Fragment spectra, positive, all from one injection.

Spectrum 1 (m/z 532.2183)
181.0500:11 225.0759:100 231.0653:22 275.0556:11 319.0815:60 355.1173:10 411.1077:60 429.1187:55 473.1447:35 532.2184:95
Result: Losses from the precursor: C3H9N to 473.1447. RT 6.1 min. Collision energy 30.

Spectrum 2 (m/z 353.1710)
84.0446:47[C4H6NO+] 98.0603:36[C5H8NO+] 129.0661:23[C5H9N2O2+] 130.0500:44[C5H8NO3+] 161.0961:100[C11H13O+] 178.0358:31 181.0974:62[C9H13N2O2+] 189.0913:25[C12H13O2+] 206.1178:33[C12H16NO2+] 207.0649:54[C11H11O4+]
Result: C17H25N2O6+; most likely C17H24N2O6 as [M+H]+. No structure assigned. The spectrum may be mixed. RT 7.1 min. Collision energy 30.

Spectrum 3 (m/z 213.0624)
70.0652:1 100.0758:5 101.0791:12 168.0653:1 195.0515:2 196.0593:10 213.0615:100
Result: Losses from the precursor: H2O to 195.0515. Low-mass fragments fit 100.0758 C5H10NO+, 70.0652 C4H8N+. RT 7.7 min. Collision energy 30.

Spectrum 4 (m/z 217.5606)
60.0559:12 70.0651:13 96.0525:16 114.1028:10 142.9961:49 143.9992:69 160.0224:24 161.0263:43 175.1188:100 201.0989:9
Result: Unknown. RT 8.5 min. Collision energy 30.

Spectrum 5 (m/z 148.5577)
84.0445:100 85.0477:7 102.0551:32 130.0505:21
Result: No confident match or formula. The spectrum may be mixed. RT 8.7 min. Collision energy 30.

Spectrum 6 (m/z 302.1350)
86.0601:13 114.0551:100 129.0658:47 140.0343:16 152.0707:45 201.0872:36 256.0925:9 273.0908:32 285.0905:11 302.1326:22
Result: Tentative formulas, best first: C12H20N3O6+ (score 0.72, explains 84%). Top candidate: [M+H]+ of C12H19N3O6. Assuming C12H20N3O6+: fragments: 256.0925 C10H14N3O5+, 201.0872 C8H13N2O4+, 152.0707 C8H10NO2+, 140.0343 C6H6NO3+, 129.0658 C5H9N2O2+, 114.0551 C5H8NO2+, 86.0601 C4H8NO+. RT 9.7 min. Collision energy 30.

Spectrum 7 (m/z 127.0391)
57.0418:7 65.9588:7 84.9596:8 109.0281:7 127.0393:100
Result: Tentative composition C6H7O3+. RT 11.3 min. Collision energy 30.

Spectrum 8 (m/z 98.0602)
55.0546:9[C4H7+ loss of HNCO] 56.9424:6 70.0653:36[C4H8N+ loss of CO] 73.0620:5 79.0175:5 86.0899:5 98.0603:100[C5H8NO+ (precursor)]
Result: Composition C5H8NO+; not identified further. This scan alone may not settle the call. RT 14.0 min. Collision energy 30.

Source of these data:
Organism or sample type: Arabidopsis thaliana
MS platform: Thermo Q Exactive HF hybrid Orbitrap
Material: plant tissue
Method: HILIC amide, positive mode
Study: Arabidopsis Nit1 knockout metabolomics
Accession: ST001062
